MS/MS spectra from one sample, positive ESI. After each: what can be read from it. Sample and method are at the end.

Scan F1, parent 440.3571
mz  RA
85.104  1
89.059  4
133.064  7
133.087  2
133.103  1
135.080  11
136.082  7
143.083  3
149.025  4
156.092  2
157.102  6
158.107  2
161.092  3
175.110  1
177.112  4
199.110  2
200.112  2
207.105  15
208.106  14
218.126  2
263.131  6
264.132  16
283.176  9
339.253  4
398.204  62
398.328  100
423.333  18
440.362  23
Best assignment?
Losses from the precursor: NH3 to 423.333. Small ions: 157.102 C12H13+. No confident formula. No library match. It comes off at 68 s.

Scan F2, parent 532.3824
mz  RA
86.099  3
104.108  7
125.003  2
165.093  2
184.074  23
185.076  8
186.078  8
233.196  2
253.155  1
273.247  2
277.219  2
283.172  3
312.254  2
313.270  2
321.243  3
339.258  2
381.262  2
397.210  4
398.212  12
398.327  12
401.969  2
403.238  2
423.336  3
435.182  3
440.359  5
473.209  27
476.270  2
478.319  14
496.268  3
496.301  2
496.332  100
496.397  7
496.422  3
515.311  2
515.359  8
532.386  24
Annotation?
Tentative composition C28H54NO8+. A better scan would help confirm this. It comes off at 69 s.

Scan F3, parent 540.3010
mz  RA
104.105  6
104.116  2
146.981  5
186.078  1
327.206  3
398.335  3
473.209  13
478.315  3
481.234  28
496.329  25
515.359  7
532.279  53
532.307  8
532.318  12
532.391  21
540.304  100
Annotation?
Tentative composition C26H48NNaO7P+. A better scan would help confirm this. It comes off at 69 s.

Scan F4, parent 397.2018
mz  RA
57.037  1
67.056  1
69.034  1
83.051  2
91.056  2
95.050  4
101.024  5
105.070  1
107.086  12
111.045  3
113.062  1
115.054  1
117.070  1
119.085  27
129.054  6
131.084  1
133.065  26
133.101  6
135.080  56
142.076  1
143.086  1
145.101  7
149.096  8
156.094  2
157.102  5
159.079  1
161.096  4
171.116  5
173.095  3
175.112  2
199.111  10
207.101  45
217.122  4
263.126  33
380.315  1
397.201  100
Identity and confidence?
Tentative composition C24H29O5+. (p = 0.58). It comes off at 70 s.
Peak assignments: m/z 397.201 C24H29O5+ (precursor) | m/z 263.126 C15H19O4+ (C9H10O lost) | m/z 217.122 C14H17O2+ (C10H12O3 lost) | m/z 207.101 C12H15O3+ (C12H14O2 lost) | m/z 199.111 C14H15O+ (C10H14O4 lost) | m/z 173.095 C12H13O+ | m/z 171.116 C13H15+ | m/z 161.096 C11H13O+ | m/z 157.102 C12H13+ | m/z 149.096 C10H13O+ | m/z 145.101 C11H13+ | m/z 135.080 C9H11O+ | m/z 133.101 C10H13+ | m/z 133.065 C9H9O+ | m/z 129.054 C6H9O3+ | m/z 119.085 C9H11+ | m/z 111.045 C6H7O2+ | m/z 107.086 C8H11+ | m/z 101.024 C4H5O3+ | m/z 95.050 C6H7O+
Ranked candidates for C24H30O6 [M+H-H2O]+: Dimethyldibenzylidene sorbitol, Cc1ccc(C2OC3COC(c4ccc(C)c(C)c4)OC3C(C(O)CO)O2)cc1C: 0.10 | Cc1cc(C)cc(C2OC3COC(c4cc(C)cc(C)c4)OC3C(C(O)CO)O2)c1: 0.03 | not listed: 0.87

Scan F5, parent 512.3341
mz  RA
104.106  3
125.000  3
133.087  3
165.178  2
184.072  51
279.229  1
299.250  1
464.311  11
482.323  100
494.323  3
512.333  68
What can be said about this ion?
Tentative composition C24H51NO8P+. (p = 0.70). It comes off at 73 s.
Peak assignments: m/z 512.333 C24H51NO8P+ (precursor) | m/z 482.323 C23H49NO7P+ (CH2O lost) | m/z 464.311 C23H47NO6P+ (CH4O2 lost) | m/z 184.072 C5H15NO4P+

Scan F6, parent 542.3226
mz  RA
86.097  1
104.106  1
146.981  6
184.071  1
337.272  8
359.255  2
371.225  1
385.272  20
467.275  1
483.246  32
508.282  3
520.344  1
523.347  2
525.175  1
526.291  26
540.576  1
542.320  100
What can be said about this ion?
Tentatively the lipid LPC 18:2 (C26H50NO7P, [M+Na]+). (p = 0.61). It comes off at 73 s.
Peak assignments: m/z 542.320 C26H50NNaO7P+ (precursor) | m/z 526.291 C25H46NNaO7P+ (CH4 lost) | m/z 483.246 C23H41NaO7P+ (C3H9N lost) | m/z 359.255 C21H36NaO3+ (C5H14NO4P lost) | m/z 146.981 C2H5NaO4P+

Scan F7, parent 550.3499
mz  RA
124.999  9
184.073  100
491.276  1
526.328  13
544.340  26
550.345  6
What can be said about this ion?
C27H53NO8P+; most likely C27H52NO8P as [M+H]+. No structure assigned. (p = 0.87). It comes off at 74 s.
Peak assignments: m/z 550.345 C27H53NO8P+ (precursor) | m/z 184.073 C5H15NO4P+ | m/z 124.999 C2H6O4P+

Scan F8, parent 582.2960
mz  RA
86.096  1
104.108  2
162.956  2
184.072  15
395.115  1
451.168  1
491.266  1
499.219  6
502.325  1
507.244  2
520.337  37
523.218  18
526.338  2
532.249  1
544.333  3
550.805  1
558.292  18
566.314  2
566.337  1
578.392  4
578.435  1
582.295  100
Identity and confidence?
Composition C28H50KNO7P+; not identified further. This ion alone may not settle the call. It comes off at 74 s.

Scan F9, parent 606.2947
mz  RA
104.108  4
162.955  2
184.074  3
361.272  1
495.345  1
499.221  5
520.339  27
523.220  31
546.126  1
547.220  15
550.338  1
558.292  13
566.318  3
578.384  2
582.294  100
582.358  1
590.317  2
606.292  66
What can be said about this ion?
Composition C30H50KNO7P+; not identified further. This ion alone may not settle the call. It comes off at 74 s.

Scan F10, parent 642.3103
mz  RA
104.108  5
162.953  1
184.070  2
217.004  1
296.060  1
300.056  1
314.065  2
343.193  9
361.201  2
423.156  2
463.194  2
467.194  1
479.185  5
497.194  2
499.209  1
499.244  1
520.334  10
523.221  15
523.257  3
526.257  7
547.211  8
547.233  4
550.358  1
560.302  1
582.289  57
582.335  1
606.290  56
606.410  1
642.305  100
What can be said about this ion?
Losses from the precursor: 2 H2O to 606.290, C2H4O2 to 582.289. Small ions: 104.108 C5H14NO+. No confident formula. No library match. It comes off at 74 s.

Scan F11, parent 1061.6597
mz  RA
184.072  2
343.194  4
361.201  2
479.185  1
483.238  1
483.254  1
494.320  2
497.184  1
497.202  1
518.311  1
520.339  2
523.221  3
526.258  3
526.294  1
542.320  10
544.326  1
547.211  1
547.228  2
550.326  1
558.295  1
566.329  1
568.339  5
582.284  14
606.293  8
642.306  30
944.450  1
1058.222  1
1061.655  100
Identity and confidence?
Likely the lipid LPC 18:2 (C26H50NO7P, [2M+Na]+). This ion alone may not settle the call. (p = 0.76). It comes off at 75 s.

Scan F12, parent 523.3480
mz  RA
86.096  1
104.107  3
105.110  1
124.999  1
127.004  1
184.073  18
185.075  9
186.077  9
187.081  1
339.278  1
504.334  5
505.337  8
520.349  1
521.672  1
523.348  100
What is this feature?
Tentatively the lipid LPC 17:2 (C25H48NO7P, [M+NH4]+). A better scan would help confirm this. (p = 0.60). It comes off at 84 s.
Peak assignments: m/z 523.348 C25H52N2O7P+ (precursor) | m/z 505.337 C25H50N2O6P+ (H2O lost) | m/z 186.077 C8H12NO4+ | m/z 184.073 C5H15NO4P+ | m/z 104.107 C5H14NO+

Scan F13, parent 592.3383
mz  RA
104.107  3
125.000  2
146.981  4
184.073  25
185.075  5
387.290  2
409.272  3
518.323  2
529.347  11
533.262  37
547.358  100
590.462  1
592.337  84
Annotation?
Tentative composition C30H52NNaO7P+. It comes off at 92 s.

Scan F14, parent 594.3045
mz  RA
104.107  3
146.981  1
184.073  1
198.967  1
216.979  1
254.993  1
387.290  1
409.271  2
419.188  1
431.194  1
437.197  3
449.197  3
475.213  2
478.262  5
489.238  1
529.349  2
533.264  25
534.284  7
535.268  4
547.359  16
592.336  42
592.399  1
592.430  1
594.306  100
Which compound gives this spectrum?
Losses from the precursor: C2H4O2 to 534.284. Small ions: 104.107 C5H14NO+. No confident formula. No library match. It comes off at 92 s.

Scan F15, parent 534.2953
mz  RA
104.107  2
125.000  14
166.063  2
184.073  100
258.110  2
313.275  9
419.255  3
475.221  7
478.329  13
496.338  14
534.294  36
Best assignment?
Likely the lipid LPC 16:0 (C24H50NO7P, [M+K]+). This ion alone may not settle the call. (p = 0.71). It comes off at 94 s.
Peak assignments: m/z 534.294 C24H50KNO7P+ (precursor) | m/z 478.329 C24H49NO6P+ (HKO lost) | m/z 475.221 C21H41KO7P+ (C3H9N lost) | m/z 313.275 C19H37O3+

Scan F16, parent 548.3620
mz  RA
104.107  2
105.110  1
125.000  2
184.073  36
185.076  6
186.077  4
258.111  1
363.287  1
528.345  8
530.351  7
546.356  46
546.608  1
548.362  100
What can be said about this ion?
Tentatively the lipid LPC 20:3 (C28H52NO7P, [M+H]+). The selected precursor is its M+2 isotope peak. (p = 0.61). It comes off at 94 s.

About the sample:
Species: Mus musculus
Treatment: maternal control diet, no BPA
Time: 10 months
Material: plasma
Study: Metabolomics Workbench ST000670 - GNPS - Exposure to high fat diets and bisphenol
